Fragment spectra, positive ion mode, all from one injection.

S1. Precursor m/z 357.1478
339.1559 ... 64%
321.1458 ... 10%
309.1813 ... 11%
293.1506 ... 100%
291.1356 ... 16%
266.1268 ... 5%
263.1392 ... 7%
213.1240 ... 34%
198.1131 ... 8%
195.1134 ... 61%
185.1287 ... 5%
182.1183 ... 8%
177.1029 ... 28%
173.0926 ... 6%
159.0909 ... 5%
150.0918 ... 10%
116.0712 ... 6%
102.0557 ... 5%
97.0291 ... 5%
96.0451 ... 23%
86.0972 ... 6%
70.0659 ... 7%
Fragments with one fitting formula: 173.0926 C7H13N2O3+, 150.0918 C9H12NO+, 116.0712 C5H10NO2+, 102.0557 C4H8NO2+, 97.0291 C5H5O2+, 96.0451 C5H6NO+, 86.0972 C5H12N+, 70.0659 C4H8N+. It comes off at 6.5 min.

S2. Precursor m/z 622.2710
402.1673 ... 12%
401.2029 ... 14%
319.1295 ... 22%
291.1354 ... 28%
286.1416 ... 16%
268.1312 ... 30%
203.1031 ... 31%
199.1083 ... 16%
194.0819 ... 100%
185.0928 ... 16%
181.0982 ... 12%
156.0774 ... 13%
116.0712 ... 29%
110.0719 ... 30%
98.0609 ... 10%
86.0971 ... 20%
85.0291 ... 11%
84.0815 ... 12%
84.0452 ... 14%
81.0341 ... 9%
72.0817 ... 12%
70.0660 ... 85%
Fragments with one fitting formula: 156.0774 C6H10N3O2+, 116.0712 C5H10NO2+, 110.0719 C5H8N3+, 98.0609 C5H8NO+, 86.0971 C5H12N+, 85.0291 C4H5O2+, 84.0815 C5H10N+, 84.0452 C4H6NO+, 81.0341 C5H5O+, 72.0817 C4H10N+, 70.0660 C4H8N+. It comes off at 6.5 min.

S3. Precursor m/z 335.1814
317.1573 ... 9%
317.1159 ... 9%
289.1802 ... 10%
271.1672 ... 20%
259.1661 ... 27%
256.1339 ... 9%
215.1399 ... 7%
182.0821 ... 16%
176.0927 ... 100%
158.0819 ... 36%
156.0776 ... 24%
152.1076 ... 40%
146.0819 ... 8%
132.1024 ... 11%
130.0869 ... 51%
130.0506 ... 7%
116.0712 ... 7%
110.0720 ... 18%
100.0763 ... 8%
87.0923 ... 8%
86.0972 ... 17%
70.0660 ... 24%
C14H27N2O7+; most likely C14H26N2O7 as [M+H]+. No structure assigned. Class: Carboxylic acids and derivatives. It comes off at 6.5 min.
Peak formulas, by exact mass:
271.1672 C13H23N2O4+ (loss of CH2O2 + H2O)
259.1661 C12H23N2O4+ (loss of C2H4O3)
215.1399 C10H19N2O3+ (loss of C4H8O4)
182.0821 C9H12NO3+ (loss of C5H15NO4)
176.0927 C7H14NO4+ (loss of C7H13NO3)
158.0819 C7H12NO3+ (loss of C7H15NO4)
152.1076 C9H14NO+ (loss of C5H13NO6)
146.0819 C6H12NO3+ (loss of C8H15NO4)
132.1024 C6H14NO2+
130.0869 C6H12NO2+
130.0506 C5H8NO3+
116.0712 C5H10NO2+
100.0763 C5H10NO+
87.0923 C4H11N2+
86.0972 C5H12N+
70.0660 C4H8N+

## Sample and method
Source given for the study: cereal vinegar sediment (food)
Acquired on: Q Exactive HF-X
Study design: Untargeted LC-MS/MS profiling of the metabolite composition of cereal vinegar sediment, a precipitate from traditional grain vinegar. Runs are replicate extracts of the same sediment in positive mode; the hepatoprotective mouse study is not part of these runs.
Method: positive mode, HSS T3, Q Exactive HF-X
Material: cereal vinegar sediment
Extract: 80% methanol
Title: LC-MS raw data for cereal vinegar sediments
